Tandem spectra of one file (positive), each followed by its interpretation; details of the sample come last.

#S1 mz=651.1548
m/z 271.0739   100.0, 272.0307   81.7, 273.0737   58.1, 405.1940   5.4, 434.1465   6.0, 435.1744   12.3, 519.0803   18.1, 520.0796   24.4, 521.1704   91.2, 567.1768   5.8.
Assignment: Ion formula probably C29H31O17+. This scan alone may not settle the call. Elutes at 2881 s. Collision energy 35.

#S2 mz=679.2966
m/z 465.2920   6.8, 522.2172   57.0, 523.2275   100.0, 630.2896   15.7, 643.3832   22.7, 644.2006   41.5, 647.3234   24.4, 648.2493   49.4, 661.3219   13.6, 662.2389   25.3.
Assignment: No confident formula. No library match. Elutes at 2881 s. Collision energy 35.

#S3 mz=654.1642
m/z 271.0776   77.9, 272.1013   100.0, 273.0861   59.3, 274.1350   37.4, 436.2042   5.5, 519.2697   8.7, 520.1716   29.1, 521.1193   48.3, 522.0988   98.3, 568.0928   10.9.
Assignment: Formula candidates: C20H36N3O19S+, score 0.31. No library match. Elutes at 2893 s. Collision energy 35.

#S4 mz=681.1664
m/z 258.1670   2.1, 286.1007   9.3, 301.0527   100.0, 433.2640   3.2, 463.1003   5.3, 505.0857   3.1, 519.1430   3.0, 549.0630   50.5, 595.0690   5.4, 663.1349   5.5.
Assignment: Ion formula probably C30H33O18+. This scan alone may not settle the call. Elutes at 2923 s. Collision energy 35.

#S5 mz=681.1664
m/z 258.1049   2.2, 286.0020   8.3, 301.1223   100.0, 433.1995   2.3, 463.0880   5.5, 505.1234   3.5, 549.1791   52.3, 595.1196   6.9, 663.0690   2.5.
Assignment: Ion formula probably C30H33O18+. This scan alone may not settle the call. Elutes at 2924 s. Collision energy 35.
Annotated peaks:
- 463.0880 = C21H19O12+
- 301.1223 = C21H17O2+
Candidates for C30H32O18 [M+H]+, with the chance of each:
- 0.11 Chrysoeriol 7-O-(6''-malonyl-apiosyl-glucoside), COc1cc(-c2cc(=O)c3c(O)cc(OC4OC(COC(=O)CC(=O)O)C(O)C(O)C4OC4OCC(O)(CO)C4O)cc3o2)ccc1O
- 0.03 COC(=O)C1OC(OC2C(Oc3cc(O)c4c(=O)cc(-c5ccc(OC)c(O)c5)oc4c3)OC(C(=O)OC)C(O)C2O)C(O)C(O)C1O
- 0.86 none of these

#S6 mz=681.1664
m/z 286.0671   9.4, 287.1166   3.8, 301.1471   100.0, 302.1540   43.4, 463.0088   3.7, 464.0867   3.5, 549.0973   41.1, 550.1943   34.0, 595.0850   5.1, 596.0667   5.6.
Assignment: Ion formula probably C30H33O18+. This scan alone may not settle the call. Elutes at 2925 s. Collision energy 35.

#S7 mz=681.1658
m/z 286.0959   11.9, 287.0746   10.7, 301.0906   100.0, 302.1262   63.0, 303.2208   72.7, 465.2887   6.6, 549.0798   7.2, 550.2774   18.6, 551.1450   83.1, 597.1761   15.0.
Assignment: Ion formula probably C30H33O18+. This scan alone may not settle the call. Elutes at 2927 s. Collision energy 35.

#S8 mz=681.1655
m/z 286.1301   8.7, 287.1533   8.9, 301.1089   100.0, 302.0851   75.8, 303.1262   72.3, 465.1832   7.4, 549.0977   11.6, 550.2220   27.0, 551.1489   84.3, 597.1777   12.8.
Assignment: Ion formula probably C30H33O18+. This scan alone may not settle the call. Elutes at 2928 s. Collision energy 35.

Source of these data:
Listed for the study as a whole: Petroselinum crispum, blank sample
Mass spectrometer: LTQ-FT (Thermo Fisher Scientific)
Run details: organism: Petroselinum crispum; cultivar: Paramount; treatment: greenhouse grown; tissue: shoot
Data set: LC-MS analysis of parsley
